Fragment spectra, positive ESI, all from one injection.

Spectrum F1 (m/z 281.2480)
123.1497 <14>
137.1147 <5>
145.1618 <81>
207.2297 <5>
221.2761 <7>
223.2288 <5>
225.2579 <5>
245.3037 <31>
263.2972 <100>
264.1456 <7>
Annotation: The ion is C18H33O2+. This scan alone may not settle the call. Some main peaks are unassigned, so the spectrum may be mixed. RT = 751 s

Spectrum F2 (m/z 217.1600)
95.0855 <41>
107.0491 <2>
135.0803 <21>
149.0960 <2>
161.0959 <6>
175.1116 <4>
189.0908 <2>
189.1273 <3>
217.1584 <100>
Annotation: C15H21O+; most likely C15H20O as [M+H]+. No structure assigned. RT = 738 s.
Peak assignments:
- 95.0855 = C7H11+
- 107.0491 = C7H7O+
- 135.0803 = C9H11O+ loss of C6H10
- 149.0960 = C10H13O+ loss of C5H8
- 161.0959 = C11H13O+ loss of C4H8
- 175.1116 = C12H15O+ loss of C3H6
- 189.1273 = C13H17O+ loss of C2H4
- 217.1584 = C15H21O+ precursor

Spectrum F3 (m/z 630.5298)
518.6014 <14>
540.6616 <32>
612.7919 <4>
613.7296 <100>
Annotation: Reads as inorganic or metal-containing ion. This scan alone may not settle the call. RT = 716 s

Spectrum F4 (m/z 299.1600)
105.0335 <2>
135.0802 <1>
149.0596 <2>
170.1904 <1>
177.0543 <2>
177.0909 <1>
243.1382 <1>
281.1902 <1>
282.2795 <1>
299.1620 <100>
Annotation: C17H24NaO3+; most likely C17H24O3 as [M+Na]+. No structure assigned. This ion alone may not settle the call. RT = 735 s.
Peak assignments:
- 105.0335 = C7H5O+
- 135.0802 = C9H11O+
- 149.0596 = C9H9O2+
- 177.0543 = C10H9O3+
- 177.0909 = C11H13O2+
- 243.1382 = C16H19O2+ loss of CH5NaO
- 299.1620 = C17H24NaO3+ precursor

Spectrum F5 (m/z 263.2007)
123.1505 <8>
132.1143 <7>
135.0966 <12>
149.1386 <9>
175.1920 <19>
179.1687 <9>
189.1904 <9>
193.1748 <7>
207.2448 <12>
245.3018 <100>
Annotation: Best ion formula, uncertain: C17H27O2+. This scan alone may not settle the call. Some main peaks are unassigned, so the spectrum may be mixed. RT = 704 s

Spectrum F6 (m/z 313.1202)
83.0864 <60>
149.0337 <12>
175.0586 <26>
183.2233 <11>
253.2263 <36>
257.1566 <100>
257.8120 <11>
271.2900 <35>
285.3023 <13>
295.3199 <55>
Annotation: Best ion formula, uncertain: C17H22KO3+. This ion alone may not settle the call. Some main peaks are unassigned, so the spectrum may be mixed. RT = 695 s

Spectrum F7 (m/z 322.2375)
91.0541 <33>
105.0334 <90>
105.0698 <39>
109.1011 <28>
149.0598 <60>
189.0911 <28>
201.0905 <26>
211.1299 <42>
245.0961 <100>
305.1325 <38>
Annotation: Best ion formula, uncertain: C19H32NO3+. RT = 734 s.
Peak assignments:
- 91.0541 = C7H7+
- 105.0334 = C7H5O+
- 105.0698 = C8H9+
- 109.1011 = C8H13+
- 149.0598 = C9H9O2+

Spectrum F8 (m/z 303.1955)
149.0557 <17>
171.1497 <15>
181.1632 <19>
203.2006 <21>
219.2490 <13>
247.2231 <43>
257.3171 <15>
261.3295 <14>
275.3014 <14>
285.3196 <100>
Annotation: Best ion formula, uncertain: C19H27O3+. This scan alone may not settle the call. Some main peaks are unassigned, so the spectrum may be mixed. RT = 748 s

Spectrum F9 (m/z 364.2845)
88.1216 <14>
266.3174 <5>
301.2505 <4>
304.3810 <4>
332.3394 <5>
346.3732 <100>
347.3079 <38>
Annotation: Best ion formula, uncertain: C22H38NO3+. Some main peaks are unassigned, so the spectrum may be mixed. RT = 729 s

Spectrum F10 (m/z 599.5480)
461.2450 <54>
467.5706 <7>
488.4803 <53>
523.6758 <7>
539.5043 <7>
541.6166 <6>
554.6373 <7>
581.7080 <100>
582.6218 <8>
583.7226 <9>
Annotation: The ion is C35H67N8+. This scan alone may not settle the call. RT = 701 s

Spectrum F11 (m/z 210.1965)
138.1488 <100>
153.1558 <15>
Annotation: The ion is C12H24N3+. This scan alone may not settle the call. Some main peaks are unassigned, so the spectrum may be mixed. RT = 749 s

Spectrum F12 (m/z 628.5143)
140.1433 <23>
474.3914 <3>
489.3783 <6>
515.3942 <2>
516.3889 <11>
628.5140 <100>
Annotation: Reads as inorganic or metal-containing ion. This scan alone may not settle the call. RT = 744 s

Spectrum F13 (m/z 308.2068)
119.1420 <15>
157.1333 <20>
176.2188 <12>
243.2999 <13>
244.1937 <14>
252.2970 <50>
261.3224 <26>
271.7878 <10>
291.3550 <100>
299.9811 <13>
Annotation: Best ion formula, uncertain: C14H30NO6+. This ion alone may not settle the call. Some main peaks are unassigned, so the spectrum may be mixed. RT = 749 s

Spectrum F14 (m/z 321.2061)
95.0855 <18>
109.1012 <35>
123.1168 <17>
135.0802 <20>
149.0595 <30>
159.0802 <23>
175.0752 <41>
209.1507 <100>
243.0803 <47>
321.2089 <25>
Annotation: Best ion formula, uncertain: C19H29O4+. RT = 706 s.
Peak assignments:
- 95.0855 = C7H11+
- 109.1012 = C8H13+
- 123.1168 = C9H15+
- 135.0802 = C9H11O+
- 149.0595 = C9H9O2+
- 159.0802 = C11H11O+
- 175.0752 = C11H11O2+
- 321.2089 = C19H29O4+ precursor

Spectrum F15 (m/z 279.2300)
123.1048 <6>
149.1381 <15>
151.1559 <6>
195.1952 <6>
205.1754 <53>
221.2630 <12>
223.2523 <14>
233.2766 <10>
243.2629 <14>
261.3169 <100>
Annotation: The ion is C18H31O2+. This scan alone may not settle the call. Some main peaks are unassigned, so the spectrum may be mixed. RT = 723 s

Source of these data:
Species: Homo sapiens
Instrument: LTQ Orbitrap Velos
Study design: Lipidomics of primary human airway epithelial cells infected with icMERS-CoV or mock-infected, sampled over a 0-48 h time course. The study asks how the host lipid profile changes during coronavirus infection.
Run details: material: primary human airway epithelial cells; time: 48 h; treatment: mock infection; method: lipidomics LC-MS/MS positive mode, HSS T3 column, LTQ Orbitrap Velos
Study: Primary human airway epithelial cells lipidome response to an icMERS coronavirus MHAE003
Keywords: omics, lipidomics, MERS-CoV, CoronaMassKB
